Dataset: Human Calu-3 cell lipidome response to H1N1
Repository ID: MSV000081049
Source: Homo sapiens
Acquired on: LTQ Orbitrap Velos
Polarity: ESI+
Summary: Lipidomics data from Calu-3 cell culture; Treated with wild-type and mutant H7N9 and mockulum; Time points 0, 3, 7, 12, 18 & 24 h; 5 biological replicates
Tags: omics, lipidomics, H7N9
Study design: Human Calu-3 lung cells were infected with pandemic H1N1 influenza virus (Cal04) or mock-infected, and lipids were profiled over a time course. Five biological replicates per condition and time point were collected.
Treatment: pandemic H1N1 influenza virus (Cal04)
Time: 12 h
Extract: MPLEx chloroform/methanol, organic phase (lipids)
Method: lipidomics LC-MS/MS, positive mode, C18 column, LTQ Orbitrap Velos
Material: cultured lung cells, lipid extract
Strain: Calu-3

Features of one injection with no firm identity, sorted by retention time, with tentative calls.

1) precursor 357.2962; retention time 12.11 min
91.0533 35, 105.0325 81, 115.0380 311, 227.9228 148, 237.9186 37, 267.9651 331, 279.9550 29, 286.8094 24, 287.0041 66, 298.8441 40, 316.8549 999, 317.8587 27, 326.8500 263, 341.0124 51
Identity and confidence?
Ion formula probably C21H41O4+. Much of the strong signal is not assigned to this ion.

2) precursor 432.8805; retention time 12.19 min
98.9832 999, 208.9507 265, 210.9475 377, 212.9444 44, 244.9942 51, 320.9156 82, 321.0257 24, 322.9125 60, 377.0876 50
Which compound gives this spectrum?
Likely inorganic or metal-containing ion. Estimated probability 0.80.

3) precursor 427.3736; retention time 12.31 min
95.0846 27, 100.8826 23, 101.0587 663 [C5H9O2+], 105.0329 35, 111.0429 999 [C6H7O2+], 129.0532 391 [C6H9O3+], 142.0256 25, 159.0789 40, 190.0294 26, 285.1531 22, 288.9343 24, 303.2061 28, 349.7861 22, 385.4723 22
Best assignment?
C26H51O4+; most likely C26H50O4 as [M+H]+. No structure assigned. Estimated probability 0.98.
Candidates for C26H50O4 [M+H]+, with the chance of each: bis(8-methylnonyl) hexanedioate, CC(C)CCCCCCCOC(=O)CCCCC(=O)OCCCCCCCC(C)C 21%; didecyl hexanedioate, CCCCCCCCCCOC(=O)CCCCC(=O)OCCCCCCCCCC 8%; bis(5-methyl-2-propan-2-ylhexyl) hexanedioate, CC(C)CCC(COC(=O)CCCCC(=O)OCC(CCC(C)C)C(C)C)C(C)C 3%; other 68%

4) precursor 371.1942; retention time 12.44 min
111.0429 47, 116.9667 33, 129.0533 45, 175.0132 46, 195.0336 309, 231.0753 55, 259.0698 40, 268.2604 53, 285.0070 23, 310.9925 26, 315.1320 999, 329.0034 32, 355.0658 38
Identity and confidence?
Mass differences fit C4H8 to 315.1320. Tentative formulas, best first: C19H32O5P+ 0.15. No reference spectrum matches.

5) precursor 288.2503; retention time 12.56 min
88.0961 85, 106.0632 999 [C7H8N+], 226.2280 21, 227.1388 283, 270.2122 170, 271.1452 62
Best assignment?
[M+H]+ of C16H33NO3; probably Lauryl diethanolamide, CCCCCCCCCCCC(=O)N(CCO)CCO or a near isomer. A better scan would help confirm this. Estimated probability 0.81.
Candidates for C16H33NO3 [M+H]+, with the chance of each: Lauryl diethanolamide, CCCCCCCCCCCC(=O)N(CCO)CCO 81%; other 19%

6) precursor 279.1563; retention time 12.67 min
95.0846 275 [C7H11+], 109.1000 222 [C8H13+], 121.1000 129 [C9H13+], 123.1155 162 [C9H15+], 135.1159 114 [C10H15+], 137.1310 97 [C10H17+], 149.0216 999 [C8H5O3+], 149.1314 56 [C11H17+], 151.1466 57 [C11H19+], 219.0538 61, 243.2076 90, 255.9100 57, 261.1790 66, 261.2182 224
What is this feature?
C16H23O4+; most likely C16H22O4 as [M+H]+. No structure assigned. Estimated probability 0.95.
Candidates for C16H22O4 [M+H]+, with the chance of each: Dibutyl phthalate, CCCCOC(=O)c1ccccc1C(=O)OCCCC 30%; Diisobutyl phthalate, CC(C)COC(=O)c1ccccc1C(=O)OCC(C)C 10%; MEHP, CCCCC(CC)COC(=O)c1ccccc1C(=O)O 4%; other 56%

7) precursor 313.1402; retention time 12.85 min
91.0533 999 [C7H7+], 95.0844 118 [C7H11+], 101.0586 148 [C5H9O2+], 105.0324 370 [C7H5O+], 111.0428 531 [C6H7O2+], 129.0533 319 [C6H9O3+], 149.0216 590 [C8H5O3+], 183.0993 281 [C10H15O3+], 193.0993 314 [C15H13+], 201.0432 114, 255.8859 211, 257.2418 101, 267.0817 137, 271.1647 97
What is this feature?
C19H21O4+; most likely C19H20O4 as [M+H]+. No structure assigned. Likely class: Benzene and substituted derivatives. Estimated probability 0.90.
Candidates for C19H20O4 [M+H]+, with the chance of each: Benzyl butyl phthalate, CCCCOC(=O)c1ccccc1C(=O)OCc1ccccc1 26%; Neopentyl glycol dibenzoate, CC(C)(COC(=O)c1ccccc1)COC(=O)c1ccccc1 19%; other 55%

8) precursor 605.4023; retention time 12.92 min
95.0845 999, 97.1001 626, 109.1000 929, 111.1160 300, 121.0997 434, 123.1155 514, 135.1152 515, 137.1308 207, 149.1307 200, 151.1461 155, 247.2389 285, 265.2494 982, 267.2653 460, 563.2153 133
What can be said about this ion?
Tentative formulas, best first: C32H61O8S+ 0.78. The first would be C32H60O8S as [M+H]+. Under C32H61O8S+: main product ions: 267.2653 C18H35O+, 265.2494 C18H33O+, 247.2389 C18H31+, 151.1461 C11H19+, 149.1307 C11H17+, 137.1308 C10H17+, 135.1152 C10H15+, 123.1155 C9H15+, 121.0997 C9H13+, 111.1160 C8H15+, 109.1000 C8H13+, 97.1001 C7H13+, 95.0845 C7H11+. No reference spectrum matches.

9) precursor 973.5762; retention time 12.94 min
319.1059 106 [C17H20O4P+], 375.1676 999 [C21H28O4P+], 431.2289 406, 487.2910 58
Which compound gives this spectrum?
Ion formula probably C58H87O8P2+. Estimated probability 0.83.
Candidates for C29H43O4P [2M+H]+, with the chance of each: CC(C)(C)c1cc2c(c(C(C)(C)C)c1)OP(=O)(O)Oc1c(cc(C(C)(C)C)cc1C(C)(C)C)C2 30%; other 70%

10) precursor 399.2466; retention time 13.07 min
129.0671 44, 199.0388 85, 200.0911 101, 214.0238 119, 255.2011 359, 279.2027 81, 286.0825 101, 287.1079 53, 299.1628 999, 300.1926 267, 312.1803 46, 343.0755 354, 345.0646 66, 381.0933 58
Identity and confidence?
Ion formula probably C18H40O7P+.

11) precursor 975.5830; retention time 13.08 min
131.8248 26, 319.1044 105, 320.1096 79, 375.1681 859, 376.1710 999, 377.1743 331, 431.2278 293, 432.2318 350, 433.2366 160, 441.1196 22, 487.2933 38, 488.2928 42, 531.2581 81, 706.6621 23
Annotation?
Ion formula probably C58H87O8P2+. The selected precursor is its M+2 isotope peak.

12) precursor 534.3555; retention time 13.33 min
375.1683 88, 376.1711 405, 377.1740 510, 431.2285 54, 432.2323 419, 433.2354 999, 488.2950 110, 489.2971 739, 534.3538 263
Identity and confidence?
Mass differences fit C2H7N to 489.2971. Tentative formulas, best first: C31H52NO4S+ 0.09. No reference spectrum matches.

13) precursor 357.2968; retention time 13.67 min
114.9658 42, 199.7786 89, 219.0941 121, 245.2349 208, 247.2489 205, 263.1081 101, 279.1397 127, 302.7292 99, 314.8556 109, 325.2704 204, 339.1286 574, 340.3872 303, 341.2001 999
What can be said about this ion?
The ion is C21H41O4+. A better scan would help confirm this. Much of the strong signal is not assigned to this ion.

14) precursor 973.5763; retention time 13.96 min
319.1054 103 [C17H20O4P+], 375.1677 999 [C21H28O4P+], 431.2291 421 [C25H36O4P+], 487.2908 66
Annotation?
Ion formula probably C58H87O8P2+. Estimated probability 0.83.
Candidates for C29H43O4P [2M+H]+, with the chance of each: CC(C)(C)c1cc2c(c(C(C)(C)C)c1)OP(=O)(O)Oc1c(cc(C(C)(C)C)cc1C(C)(C)C)C2 30%; other 70%

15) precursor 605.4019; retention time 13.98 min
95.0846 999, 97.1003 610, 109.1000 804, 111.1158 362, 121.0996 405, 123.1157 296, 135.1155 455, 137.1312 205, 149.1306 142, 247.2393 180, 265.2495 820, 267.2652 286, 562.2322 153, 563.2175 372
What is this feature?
Low-mass fragments fit 149.1306 C11H17+, 137.1312 C10H17+, 135.1155 C10H15+, 123.1157 C9H15+, 121.0996 C9H13+, 111.1158 C8H15+, 109.1000 C8H13+, 97.1003 C7H13+, 95.0846 C7H11+. No formula scored well. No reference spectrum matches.

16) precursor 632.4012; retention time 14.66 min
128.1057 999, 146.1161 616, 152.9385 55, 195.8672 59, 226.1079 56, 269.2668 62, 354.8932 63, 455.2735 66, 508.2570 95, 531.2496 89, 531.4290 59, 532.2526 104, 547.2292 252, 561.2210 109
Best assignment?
Low-mass fragments fit 146.1161 C7H16NO2+, 128.1057 C7H14NO+. No formula scored well. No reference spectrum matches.

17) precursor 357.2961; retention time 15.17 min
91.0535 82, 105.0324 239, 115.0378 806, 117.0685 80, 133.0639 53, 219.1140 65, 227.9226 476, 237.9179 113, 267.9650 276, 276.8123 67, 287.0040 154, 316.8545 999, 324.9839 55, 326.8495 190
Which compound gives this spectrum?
Ion formula probably C21H41O4+. Much of the strong signal is not assigned to this ion.

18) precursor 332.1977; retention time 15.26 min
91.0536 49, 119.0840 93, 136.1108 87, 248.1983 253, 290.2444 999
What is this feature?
Low-mass fragments fit 136.1108 C9H14N+, 119.0840 C9H11+. No formula scored well. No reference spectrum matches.

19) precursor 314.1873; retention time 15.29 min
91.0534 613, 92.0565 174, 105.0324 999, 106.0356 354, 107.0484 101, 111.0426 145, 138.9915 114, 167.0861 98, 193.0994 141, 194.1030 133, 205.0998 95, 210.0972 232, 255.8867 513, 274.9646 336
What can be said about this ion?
Ion formula probably C23H24N+. Another ion of the same compound would help confirm this. Much of the strong signal is not assigned to this ion.

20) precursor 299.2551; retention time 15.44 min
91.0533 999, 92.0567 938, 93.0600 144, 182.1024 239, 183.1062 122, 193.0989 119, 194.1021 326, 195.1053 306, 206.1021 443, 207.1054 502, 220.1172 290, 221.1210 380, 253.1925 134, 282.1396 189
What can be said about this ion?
Ion formula probably C18H35O3+. Another ion of the same compound would help confirm this. Much of the strong signal is not assigned to this ion.

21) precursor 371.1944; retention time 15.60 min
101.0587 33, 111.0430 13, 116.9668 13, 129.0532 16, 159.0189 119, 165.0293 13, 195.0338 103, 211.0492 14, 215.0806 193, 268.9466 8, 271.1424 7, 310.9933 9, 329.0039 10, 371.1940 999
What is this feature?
Likely metal adduct ion. Estimated probability 0.51.

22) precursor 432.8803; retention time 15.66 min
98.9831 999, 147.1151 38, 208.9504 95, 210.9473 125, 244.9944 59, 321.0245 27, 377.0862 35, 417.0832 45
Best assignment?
Likely inorganic or metal-containing ion. Estimated probability 0.80.

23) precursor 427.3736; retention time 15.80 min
95.0844 34, 101.0587 809 [C5H9O2+], 105.0320 57 [C7H5O+], 109.0998 36, 111.0429 999 [C6H7O2+], 129.0532 385 [C6H9O3+], 130.1546 22, 142.9378 31, 232.1736 23, 272.1190 22, 295.3132 22, 392.7892 28
Which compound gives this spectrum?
C26H51O4+; most likely C26H50O4 as [M+H]+. No structure assigned. Likely class: Fatty Acyls. Estimated probability 0.98.
Candidates for C26H50O4 [M+H]+, with the chance of each: bis(8-methylnonyl) hexanedioate, CC(C)CCCCCCCOC(=O)CCCCC(=O)OCCCCCCCC(C)C 21%; didecyl hexanedioate, CCCCCCCCCCOC(=O)CCCCC(=O)OCCCCCCCCCC 8%; bis(5-methyl-2-propan-2-ylhexyl) hexanedioate, CC(C)CCC(COC(=O)CCCCC(=O)OCC(CCC(C)C)C(C)C)C(C)C 3%; other 68%

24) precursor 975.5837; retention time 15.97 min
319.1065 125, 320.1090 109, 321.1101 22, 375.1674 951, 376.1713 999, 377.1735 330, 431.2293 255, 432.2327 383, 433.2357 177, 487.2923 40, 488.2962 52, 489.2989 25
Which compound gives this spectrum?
Ion formula probably C58H87O8P2+. The selected precursor is its M+2 isotope peak.

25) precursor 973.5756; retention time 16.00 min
319.1056 101 [C17H20O4P+], 375.1682 999 [C21H28O4P+], 431.2294 405 [C25H36O4P+], 487.2914 69 [C29H44O4P+]
Which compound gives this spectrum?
Ion formula probably C58H87O8P2+. Estimated probability 0.83.
Candidates for C29H43O4P [2M+H]+, with the chance of each: CC(C)(C)c1cc2c(c(C(C)(C)C)c1)OP(=O)(O)Oc1c(cc(C(C)(C)C)cc1C(C)(C)C)C2 30%; other 70%

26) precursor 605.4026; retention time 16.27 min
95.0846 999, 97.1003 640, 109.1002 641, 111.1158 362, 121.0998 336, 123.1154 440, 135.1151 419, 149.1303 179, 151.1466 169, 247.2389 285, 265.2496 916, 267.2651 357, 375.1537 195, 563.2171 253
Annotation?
Low-mass fragments fit 151.1466 C11H19+, 135.1151 C10H15+, 123.1154 C9H15+, 121.0998 C9H13+, 111.1158 C8H15+, 109.1002 C8H13+, 97.1003 C7H13+, 95.0846 C7H11+. Tentative formulas, best first: C32H61O8S+ 0.33. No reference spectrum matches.

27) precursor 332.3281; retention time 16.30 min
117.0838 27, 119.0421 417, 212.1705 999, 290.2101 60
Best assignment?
The ion is C23H42N+. A better scan would help confirm this. Much of the strong signal is not assigned to this ion.

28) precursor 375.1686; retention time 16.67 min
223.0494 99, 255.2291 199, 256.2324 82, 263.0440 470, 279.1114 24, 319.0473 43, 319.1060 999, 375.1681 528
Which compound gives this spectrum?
Mass differences fit C4H8 to 319.1060. Tentative formulas, best first: C21H28O4P+ 0.54; C22H28ClO3+ 0.14. The first would be C21H27O4P as [M+H]+. Under C21H28O4P+: fragments: 319.1060 C17H20O4P+, 263.0440 C13H12O4P+, 223.0494 C11H12O3P+. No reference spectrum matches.

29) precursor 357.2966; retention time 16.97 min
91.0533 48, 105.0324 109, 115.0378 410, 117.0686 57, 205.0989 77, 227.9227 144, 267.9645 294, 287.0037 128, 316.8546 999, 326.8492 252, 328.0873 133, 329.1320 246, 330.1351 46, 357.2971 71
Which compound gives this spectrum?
Ion formula probably C21H41O4+. Much of the strong signal is not assigned to this ion.
